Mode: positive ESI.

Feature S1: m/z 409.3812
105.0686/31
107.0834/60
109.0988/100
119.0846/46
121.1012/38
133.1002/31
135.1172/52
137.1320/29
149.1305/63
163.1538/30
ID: Composition C30H49+; not identified further. A better scan would help confirm this. Much of the strong signal is not assigned to this ion. Eluted at 8.6 min. CE 20.

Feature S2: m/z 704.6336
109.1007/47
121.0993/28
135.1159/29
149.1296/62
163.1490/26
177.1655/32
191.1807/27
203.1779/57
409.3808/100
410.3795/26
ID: Best ion formula, uncertain: C48H82NO2+. A better scan would help confirm this. Estimated probability 0.88. Eluted at 8.6 min. CE 20.
Peak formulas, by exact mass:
  109.1007 = C8H13+
  135.1159 = C10H15+
  163.1490 = C12H19+
  191.1807 = C14H23+
  409.3808 = C30H49+
  410.3795 = C29H48N+

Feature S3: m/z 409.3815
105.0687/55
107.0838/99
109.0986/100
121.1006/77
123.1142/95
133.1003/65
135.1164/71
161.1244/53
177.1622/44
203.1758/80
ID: Composition C30H49+; not identified further. Much of the strong signal is not assigned to this ion. Eluted at 8.7 min. CE 20.

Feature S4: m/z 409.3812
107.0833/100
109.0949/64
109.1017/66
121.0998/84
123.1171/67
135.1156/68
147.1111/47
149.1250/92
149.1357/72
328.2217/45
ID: Best ion formula, uncertain: C30H49+. Much of the strong signal is not assigned to this ion. Eluted at 8.6 min. CE 20.

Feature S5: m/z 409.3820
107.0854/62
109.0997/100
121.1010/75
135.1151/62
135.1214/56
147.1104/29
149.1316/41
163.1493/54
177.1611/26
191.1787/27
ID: Composition C30H49+; not identified further. A better scan would help confirm this. Eluted at 8.6 min. CE 20.

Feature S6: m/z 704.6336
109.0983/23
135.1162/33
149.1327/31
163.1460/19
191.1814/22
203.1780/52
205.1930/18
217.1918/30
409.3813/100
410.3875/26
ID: Best ion formula, uncertain: C48H82NO2+. A better scan would help confirm this. Eluted at 8.6 min. CE 20.

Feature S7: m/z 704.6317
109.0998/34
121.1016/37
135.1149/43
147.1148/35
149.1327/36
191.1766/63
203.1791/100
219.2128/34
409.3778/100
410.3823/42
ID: Best ion formula, uncertain: C48H82NO2+. A better scan would help confirm this. Much of the strong signal is not assigned to this ion. Eluted at 8.7 min. CE 20.

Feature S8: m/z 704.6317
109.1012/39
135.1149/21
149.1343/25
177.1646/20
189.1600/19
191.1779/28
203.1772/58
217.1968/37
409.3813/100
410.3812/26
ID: Composition C48H82NO2+; not identified further. A better scan would help confirm this. Eluted at 8.7 min. CE 20.

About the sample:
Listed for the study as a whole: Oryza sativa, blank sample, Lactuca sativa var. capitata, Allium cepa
Instrument: Waters Xevo G2 Q-Tof
Sample: tissue: pericarp; biomaterial provider: Hoshi University; organism: Citrus sphaerocarpa
Title: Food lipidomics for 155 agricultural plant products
